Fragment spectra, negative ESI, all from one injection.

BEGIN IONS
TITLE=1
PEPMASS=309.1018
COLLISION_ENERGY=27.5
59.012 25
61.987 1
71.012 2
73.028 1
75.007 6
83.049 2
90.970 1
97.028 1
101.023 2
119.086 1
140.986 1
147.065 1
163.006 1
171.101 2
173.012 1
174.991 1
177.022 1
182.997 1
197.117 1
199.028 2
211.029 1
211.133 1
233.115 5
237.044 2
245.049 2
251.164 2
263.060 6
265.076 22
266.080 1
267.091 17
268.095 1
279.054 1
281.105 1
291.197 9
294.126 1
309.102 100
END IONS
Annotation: Losses from the precursor: C2H2O to 267.091, C2H6O to 263.060.

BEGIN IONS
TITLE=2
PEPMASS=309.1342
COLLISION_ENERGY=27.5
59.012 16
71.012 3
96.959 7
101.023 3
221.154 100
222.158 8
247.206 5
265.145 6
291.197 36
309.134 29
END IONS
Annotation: Tentative composition C16H21O6-. The call may need more than this one scan.

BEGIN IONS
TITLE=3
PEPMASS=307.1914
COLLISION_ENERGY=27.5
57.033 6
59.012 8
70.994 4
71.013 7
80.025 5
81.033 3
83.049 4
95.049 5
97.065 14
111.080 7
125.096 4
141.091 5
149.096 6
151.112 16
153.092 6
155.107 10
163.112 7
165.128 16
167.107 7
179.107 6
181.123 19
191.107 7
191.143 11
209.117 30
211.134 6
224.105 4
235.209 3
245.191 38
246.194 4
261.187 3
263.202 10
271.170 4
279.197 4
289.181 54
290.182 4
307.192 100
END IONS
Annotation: Losses from the precursor: H2O to 289.181, CO2 to 263.202. Fragments with one fitting formula: 80.025 C3H2N3-.

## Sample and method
Source given for the study: Passiflora edulis
Acquired on: Q Exactive
Title: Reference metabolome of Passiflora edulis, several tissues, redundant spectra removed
